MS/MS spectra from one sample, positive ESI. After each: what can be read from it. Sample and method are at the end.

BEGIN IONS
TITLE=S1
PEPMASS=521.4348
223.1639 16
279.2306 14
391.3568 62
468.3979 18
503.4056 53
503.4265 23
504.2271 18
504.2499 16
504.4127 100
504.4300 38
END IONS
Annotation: Mass differences fit H2O to 503.4265. No formula scored well. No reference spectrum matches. Retention 157 s.

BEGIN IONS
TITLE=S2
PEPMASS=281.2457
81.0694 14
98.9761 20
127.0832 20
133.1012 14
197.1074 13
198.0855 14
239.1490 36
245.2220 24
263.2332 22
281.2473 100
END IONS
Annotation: Best ion formula, uncertain: C18H33O2+. Possibly formed in the source. Retention 168 s.

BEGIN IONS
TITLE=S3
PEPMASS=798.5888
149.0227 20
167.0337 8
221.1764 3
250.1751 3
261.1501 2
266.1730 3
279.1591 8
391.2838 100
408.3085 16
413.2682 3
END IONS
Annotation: C48H80NO8+; most likely C24H38O4 as [2M+NH4]+. No structure assigned. Likely class: Benzene and substituted derivatives. Another ion of the same compound would help confirm this. Estimated probability 0.80. Retention 177 s.
Peak assignments: 149.0227 = C8H5O3+ | 167.0337 = C8H7O4+ | 279.1591 = C16H23O4+ | 391.2838 = C24H39O4+

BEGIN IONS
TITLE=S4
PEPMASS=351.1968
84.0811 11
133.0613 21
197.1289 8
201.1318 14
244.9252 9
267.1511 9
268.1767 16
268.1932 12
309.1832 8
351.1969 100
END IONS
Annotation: By mass alone: 84.0811 C5H10N+. Commonly read as 84.0811 (lysine or pipecolate immonium), though other structures fit. No formula scored well. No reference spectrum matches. Retention 181 s.

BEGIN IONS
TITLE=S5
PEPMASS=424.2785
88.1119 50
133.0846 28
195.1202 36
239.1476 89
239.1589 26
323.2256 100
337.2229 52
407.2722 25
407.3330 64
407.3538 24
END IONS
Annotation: By mass alone: 88.1119 C5H14N+. No formula scored well. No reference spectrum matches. Retention 181 s.

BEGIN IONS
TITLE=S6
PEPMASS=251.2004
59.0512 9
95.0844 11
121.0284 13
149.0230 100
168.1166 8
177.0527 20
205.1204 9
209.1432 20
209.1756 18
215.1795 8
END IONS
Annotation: No formula scored well. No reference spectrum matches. Retention 209 s.

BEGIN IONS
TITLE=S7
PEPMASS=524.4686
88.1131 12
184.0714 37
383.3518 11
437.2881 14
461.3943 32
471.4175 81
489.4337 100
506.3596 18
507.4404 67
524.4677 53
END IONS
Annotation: Mass differences fit NH3 to 507.4404, H2O + NH3 to 489.4337. Ranked ion formulas (unconfirmed): C32H62NO4+, score 0.87. If C32H62NO4+: peaks explained: 507.4404 C32H59O4+, 489.4337 C32H57O3+, 471.4175 C32H55O2+, 383.3518 C24H47O3+. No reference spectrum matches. Retention 228 s.

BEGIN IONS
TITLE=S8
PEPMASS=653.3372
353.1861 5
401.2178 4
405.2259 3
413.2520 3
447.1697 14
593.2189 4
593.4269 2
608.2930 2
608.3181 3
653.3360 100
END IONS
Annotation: Mass differences fit CH3NO to 608.3181. No formula scored well. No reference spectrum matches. Retention 272 s.

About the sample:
Species: Homo sapiens
Study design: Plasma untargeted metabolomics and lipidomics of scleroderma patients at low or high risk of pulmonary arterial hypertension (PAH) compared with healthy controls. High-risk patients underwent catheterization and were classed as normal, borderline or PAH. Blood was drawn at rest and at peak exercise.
Treatment: rest
Method: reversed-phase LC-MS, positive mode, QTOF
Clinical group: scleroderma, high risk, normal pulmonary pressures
Material: plasma
Dataset: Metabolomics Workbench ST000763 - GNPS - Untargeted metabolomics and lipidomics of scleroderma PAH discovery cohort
